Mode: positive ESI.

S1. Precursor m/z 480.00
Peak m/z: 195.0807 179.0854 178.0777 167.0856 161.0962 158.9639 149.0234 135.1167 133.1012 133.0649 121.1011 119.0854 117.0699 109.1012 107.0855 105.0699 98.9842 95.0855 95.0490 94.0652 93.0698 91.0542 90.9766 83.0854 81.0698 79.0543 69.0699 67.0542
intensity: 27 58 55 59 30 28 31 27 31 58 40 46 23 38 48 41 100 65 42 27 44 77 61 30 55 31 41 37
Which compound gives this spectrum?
Fragments with one fitting formula: 135.1167 C10H15+, 133.1012 C10H13+, 121.1011 C9H13+, 119.0854 C9H11+, 117.0699 C9H9+, 109.1012 C8H13+, 107.0855 C8H11+, 105.0699 C8H9+, 95.0855 C7H11+, 95.0490 C6H7O+, 94.0652 C6H8N+, 93.0698 C7H9+, 91.0542 C7H7+, 83.0854 C6H11+, 81.0698 C6H9+, 79.0543 C6H7+, 69.0699 C5H9+, 67.0542 C5H7+. Possible markers: 91.0542 (benzyl or tropylium). tR 17.8 min.

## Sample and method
Source given for the study: Water
Sample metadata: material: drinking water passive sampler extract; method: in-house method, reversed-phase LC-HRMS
Tags: Network
